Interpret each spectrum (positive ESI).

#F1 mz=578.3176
201.1654 (999)
501.2714 (974) <C25H41O10+>
173.1327 (682) <C13H17+>
145.1028 (655)
441.2446 (494) <C23H37O8+>
499.2956 (488)
159.1164 (405) <C12H15+>
131.0863 (369)
502.2664 (361) <C24H40NO10+>
133.1022 (341)
202.1689 (339)
439.2746 (333)
381.2247 (330) <C21H33O6+>
578.3165 (325) <C27H48NO12+ precursor>
117.0694 (294) <C9H9+>
575.3804 (283)
461.2486 (258)
576.3282 (258)
147.1173 (239) <C11H15+>
93.0717 (236)
260.2138 (230) <C18H28O+•>
146.1024 (228)
121.1023 (214)
379.2418 (214)
157.1016 (208) <C12H13+>
185.1339 (203)
261.1887 (200)
118.0820 (189)
267.1253 (189) <C17H17NO2+•>
321.1801 (180)
521.2694 (180)
262.1912 (175) <C17H26O2+•>
91.0538 (169) <C7H7+>
440.2774 (169) <C24H40O7+•>
455.2618 (169) <C24H39O8+>
321.2056 (166) <C19H29O4+>
Which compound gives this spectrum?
Best ion formula, uncertain: C27H48NO12+. This scan alone may not settle the call. (p = 0.87). tR 5.5 min.

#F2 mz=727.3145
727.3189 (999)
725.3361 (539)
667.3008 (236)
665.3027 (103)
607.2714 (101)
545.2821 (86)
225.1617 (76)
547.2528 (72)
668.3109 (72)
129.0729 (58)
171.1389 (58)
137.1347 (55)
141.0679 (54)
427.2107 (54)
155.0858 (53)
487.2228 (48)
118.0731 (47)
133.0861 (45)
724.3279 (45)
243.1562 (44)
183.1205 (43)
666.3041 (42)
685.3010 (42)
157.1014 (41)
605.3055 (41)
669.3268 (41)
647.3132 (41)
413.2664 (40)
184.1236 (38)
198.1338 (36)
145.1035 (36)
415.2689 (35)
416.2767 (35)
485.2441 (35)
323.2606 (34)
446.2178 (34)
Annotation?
Mass differences fit C6H12O6 to 547.2528. By mass alone: 157.1014 C12H13+, 155.0858 C12H11+. tR 5.4 min.

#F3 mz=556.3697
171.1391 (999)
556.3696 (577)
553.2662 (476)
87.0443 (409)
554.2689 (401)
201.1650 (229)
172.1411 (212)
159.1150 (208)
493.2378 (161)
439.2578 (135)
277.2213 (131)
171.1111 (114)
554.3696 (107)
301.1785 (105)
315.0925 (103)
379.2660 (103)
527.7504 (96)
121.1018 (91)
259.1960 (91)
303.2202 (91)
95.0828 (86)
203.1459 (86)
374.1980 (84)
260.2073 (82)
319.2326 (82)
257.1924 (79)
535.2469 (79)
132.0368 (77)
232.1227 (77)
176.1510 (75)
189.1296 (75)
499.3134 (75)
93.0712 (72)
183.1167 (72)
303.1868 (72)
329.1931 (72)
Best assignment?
Best ion formula, uncertain: C26H54NO11+. This scan alone may not settle the call. tR 5.5 min.

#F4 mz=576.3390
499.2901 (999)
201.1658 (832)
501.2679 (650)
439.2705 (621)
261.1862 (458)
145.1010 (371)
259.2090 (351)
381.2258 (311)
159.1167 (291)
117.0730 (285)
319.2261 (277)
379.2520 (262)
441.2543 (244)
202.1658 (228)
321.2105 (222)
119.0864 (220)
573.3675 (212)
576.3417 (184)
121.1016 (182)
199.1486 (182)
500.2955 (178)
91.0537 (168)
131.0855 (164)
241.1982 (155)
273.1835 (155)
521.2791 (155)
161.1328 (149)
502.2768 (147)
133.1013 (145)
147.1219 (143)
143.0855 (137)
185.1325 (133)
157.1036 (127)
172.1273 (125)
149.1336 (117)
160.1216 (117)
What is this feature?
By mass alone: 161.1328 C12H17+, 159.1167 C12H15+, 145.1010 C11H13+, 143.0855 C11H11+, 131.0855 C10H11+, 121.1016 C9H13+, 91.0537 C7H7+. Often a marker: 91.0537 (benzyl or tropylium); isomers are possible. tR 5.5 min.

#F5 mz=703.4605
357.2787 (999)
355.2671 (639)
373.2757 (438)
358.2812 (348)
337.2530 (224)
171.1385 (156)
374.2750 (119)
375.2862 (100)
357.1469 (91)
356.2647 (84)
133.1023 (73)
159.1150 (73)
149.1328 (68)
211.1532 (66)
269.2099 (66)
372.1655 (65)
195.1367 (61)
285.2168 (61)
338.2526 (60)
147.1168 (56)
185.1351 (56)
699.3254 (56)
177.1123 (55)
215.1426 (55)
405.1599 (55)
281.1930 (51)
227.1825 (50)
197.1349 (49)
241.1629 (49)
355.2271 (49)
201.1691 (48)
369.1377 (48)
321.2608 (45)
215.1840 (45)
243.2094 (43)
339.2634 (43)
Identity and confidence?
By mass alone: 171.1385 C10H19O2+, 149.1328 C11H17+, 147.1168 C11H15+. tR 5.4 min.

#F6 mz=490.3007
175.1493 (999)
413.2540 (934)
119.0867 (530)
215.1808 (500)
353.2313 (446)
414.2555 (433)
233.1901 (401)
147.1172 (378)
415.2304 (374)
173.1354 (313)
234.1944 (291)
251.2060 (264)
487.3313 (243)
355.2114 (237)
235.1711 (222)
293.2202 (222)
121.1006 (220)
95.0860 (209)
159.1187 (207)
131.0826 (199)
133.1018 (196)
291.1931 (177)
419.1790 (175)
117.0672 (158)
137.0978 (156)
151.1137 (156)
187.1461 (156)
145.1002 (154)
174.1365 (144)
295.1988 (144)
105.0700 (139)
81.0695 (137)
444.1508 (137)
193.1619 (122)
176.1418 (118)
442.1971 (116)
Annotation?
Best ion formula, uncertain: C24H44NO9+. This scan alone may not settle the call. tR 5.4 min.

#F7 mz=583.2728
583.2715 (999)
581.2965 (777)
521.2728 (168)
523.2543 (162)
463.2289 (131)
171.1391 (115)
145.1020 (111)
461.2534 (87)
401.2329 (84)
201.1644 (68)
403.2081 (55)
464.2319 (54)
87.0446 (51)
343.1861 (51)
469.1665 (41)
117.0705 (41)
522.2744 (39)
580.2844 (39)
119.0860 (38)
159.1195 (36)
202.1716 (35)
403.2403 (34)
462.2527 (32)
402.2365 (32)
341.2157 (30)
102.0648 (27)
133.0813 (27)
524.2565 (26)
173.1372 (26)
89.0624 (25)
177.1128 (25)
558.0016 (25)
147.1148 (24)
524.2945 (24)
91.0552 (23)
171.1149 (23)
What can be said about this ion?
Best ion formula, uncertain: C27H44NaO12+. This scan alone may not settle the call. tR 5.5 min.

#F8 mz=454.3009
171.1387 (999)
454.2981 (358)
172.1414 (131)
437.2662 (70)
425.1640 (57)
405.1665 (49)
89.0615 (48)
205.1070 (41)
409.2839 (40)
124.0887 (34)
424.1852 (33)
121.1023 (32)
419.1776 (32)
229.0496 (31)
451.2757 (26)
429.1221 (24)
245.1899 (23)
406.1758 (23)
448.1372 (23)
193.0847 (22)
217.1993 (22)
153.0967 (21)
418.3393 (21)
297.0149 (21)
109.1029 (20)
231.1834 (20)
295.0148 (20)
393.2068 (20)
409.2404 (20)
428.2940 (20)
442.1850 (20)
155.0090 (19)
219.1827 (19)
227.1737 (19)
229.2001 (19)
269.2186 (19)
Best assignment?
Ranked ion formulas (unconfirmed): C21H44NO9+ 0.27. By mass alone: 171.1387 C10H19O2+. tR 5.4 min.

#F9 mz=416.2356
175.1488 (999) <C13H19+>
416.2322 (355) <C23H34N3O2S+ precursor>
176.1524 (281)
119.0845 (235) <C9H11+>
133.1013 (102)
95.0859 (82) <C7H11+>
93.0712 (79)
147.1202 (63) <C8H19S+>
120.0907 (53)
81.0730 (46)
193.1608 (42)
97.1024 (39)
105.0703 (37)
107.0843 (36)
131.0891 (35)
167.1075 (33)
203.1847 (31)
221.1550 (31)
85.0637 (30)
117.0686 (26)
295.1968 (26)
96.9963 (24)
177.1545 (24)
159.1176 (23)
134.0934 (22)
337.2577 (21)
355.2098 (21)
367.0401 (20)
145.1030 (20)
174.0382 (19)
205.2614 (18)
234.2014 (18)
146.1097 (18)
160.0975 (18)
401.1337 (17)
171.1392 (16)
What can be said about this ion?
[M+H]+ of C23H33N3O2S; best candidate, uncertain: Cc1cc(C(C)(C)C)cc(C)c1CN1CCN(c2ccc(S(N)(=O)=O)cc2)CC1. (p = 0.51). tR 5.4 min.
Candidates for C23H33N3O2S [M+H]+, with the chance of each: Cc1cc(C(C)(C)C)cc(C)c1CN1CCN(c2ccc(S(N)(=O)=O)cc2)CC1, p=51%; not listed, p=49%

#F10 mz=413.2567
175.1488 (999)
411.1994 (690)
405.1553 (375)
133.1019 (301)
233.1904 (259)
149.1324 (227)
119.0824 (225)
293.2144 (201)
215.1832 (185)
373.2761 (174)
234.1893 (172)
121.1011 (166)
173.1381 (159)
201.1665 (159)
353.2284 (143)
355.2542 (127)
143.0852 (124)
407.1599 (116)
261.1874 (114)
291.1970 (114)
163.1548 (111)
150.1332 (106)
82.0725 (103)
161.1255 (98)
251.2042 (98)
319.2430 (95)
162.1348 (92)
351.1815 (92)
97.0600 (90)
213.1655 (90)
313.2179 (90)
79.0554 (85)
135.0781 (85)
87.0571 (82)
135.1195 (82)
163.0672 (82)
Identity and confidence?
By mass alone: 163.1548 C6H19N4O+, 149.1324 C11H17+, 143.0852 C11H11+, 121.1011 C9H13+. tR 5.4 min.

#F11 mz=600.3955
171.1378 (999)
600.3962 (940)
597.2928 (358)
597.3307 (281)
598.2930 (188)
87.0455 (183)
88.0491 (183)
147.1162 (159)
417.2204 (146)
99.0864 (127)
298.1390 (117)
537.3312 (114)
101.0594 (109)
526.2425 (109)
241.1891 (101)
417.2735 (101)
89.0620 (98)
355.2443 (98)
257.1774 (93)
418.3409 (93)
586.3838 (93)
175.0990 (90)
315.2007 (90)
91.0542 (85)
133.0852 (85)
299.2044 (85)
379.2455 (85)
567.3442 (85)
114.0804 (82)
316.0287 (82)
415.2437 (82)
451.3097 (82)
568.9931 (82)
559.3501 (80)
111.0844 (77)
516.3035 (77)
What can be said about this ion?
Ion formula C28H58NO12+; adduct and structure open. This scan alone may not settle the call. tR 5.5 min.

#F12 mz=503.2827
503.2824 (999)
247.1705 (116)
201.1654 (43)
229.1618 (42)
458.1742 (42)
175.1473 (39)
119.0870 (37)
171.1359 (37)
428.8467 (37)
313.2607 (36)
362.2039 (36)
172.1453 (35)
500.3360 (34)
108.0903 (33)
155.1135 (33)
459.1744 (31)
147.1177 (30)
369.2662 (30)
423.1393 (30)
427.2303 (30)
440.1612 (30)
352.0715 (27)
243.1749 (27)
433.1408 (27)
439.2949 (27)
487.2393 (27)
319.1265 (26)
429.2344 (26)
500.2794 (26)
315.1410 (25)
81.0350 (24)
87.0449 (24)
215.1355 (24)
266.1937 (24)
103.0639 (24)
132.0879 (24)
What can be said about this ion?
By mass alone: 87.0449 C4H7O2+. tR 5.4 min.

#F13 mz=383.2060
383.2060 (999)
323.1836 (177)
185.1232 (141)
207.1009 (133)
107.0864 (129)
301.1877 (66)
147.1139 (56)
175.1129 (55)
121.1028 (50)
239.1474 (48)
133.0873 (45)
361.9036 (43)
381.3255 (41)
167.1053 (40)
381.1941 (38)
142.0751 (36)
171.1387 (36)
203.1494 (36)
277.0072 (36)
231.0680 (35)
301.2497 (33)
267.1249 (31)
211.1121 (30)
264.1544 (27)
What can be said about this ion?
Best ion formula, uncertain: C20H31O7+. This spectrum alone may not be enough to confirm it. tR 5.4 min.

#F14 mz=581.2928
581.2947 (999) <C28H46NaO11+ precursor>
201.1655 (544)
501.2697 (463) <C25H41O10+>
261.1855 (277) <C17H25O2+>
145.1006 (226) <C11H13+>
523.2516 (221)
521.2729 (211)
502.2733 (180)
401.2287 (155) <C22H34NaO5+>
441.2495 (152) <C23H37O8+>
131.0857 (149) <C10H11+>
202.1720 (147) <C15H22+•>
579.2702 (146)
321.2115 (113)
522.2764 (112) <C26H43NaO9+•>
341.2084 (102) <C20H30NaO3+>
159.1157 (97) <C12H15+>
161.1316 (91) <C12H17+>
461.2536 (88) <C26H37O7+>
259.2051 (74) <C18H27O+>
403.2119 (72)
105.0711 (69)
171.1388 (66)
464.2384 (64)
119.0887 (58)
343.1941 (58) <C14H31O9+>
381.2259 (55)
217.1618 (54)
95.0868 (52)
133.1015 (50)
463.2080 (50)
519.2733 (50)
147.0791 (49) <C10H11O+>
559.0438 (47)
94.0729 (45)
462.2513 (45)
What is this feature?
Best ion formula, uncertain: C28H46NaO11+. (p = 0.52). tR 5.5 min.

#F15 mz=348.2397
151.1489 (999)
199.1693 (830) <C12H23O2+>
271.1904 (575) <C15H27O4+>
211.1693 (462) <C13H23O2+>
95.0867 (390)
81.0703 (173) <C6H9+>
109.1018 (159) <C8H13+>
212.1723 (135)
152.1554 (111)
272.1967 (94)
269.2125 (85)
191.1774 (79)
96.0906 (75)
121.0998 (72)
169.1604 (62)
227.2036 (54)
82.0733 (50)
135.1194 (45)
125.0962 (42) <C8H13O+>
348.2407 (42) <C17H34NO6+ precursor>
220.0967 (40)
84.0901 (38)
101.0603 (32)
200.1709 (32)
289.1599 (32)
166.0947 (31)
207.1771 (31)
81.9864 (30)
213.1747 (30)
170.1592 (29)
284.1499 (29)
271.1315 (28)
271.2298 (27)
312.2674 (27)
163.1438 (26)
229.1854 (25)
Identity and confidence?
Ion C17H34NO6+, likely [M+NH4]+ of C17H30O6; structure open. This scan alone may not settle the call. (p = 0.80). tR 5.5 min.

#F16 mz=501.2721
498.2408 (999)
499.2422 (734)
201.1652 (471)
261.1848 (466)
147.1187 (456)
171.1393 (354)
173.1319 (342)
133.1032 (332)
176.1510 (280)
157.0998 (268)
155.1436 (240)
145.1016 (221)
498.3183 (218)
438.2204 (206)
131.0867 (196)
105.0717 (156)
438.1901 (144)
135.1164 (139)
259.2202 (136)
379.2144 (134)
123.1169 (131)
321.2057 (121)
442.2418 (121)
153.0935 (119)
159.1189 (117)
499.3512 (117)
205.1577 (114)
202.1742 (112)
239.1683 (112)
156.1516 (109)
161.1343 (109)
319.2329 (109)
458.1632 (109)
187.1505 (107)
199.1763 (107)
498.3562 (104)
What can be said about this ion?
Best ion formula, uncertain: C25H41O10+. This scan alone may not settle the call. Some main peaks are unassigned, so the spectrum may be mixed. tR 5.5 min.

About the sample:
Organism: Homo sapiens
MS platform: maXis
Study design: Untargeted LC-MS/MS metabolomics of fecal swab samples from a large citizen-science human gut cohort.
Clinical group: unhealthy (not otherwise specified)
Extract: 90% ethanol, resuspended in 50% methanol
Material: feces
Data set: AmericanGut3K dataset
Repository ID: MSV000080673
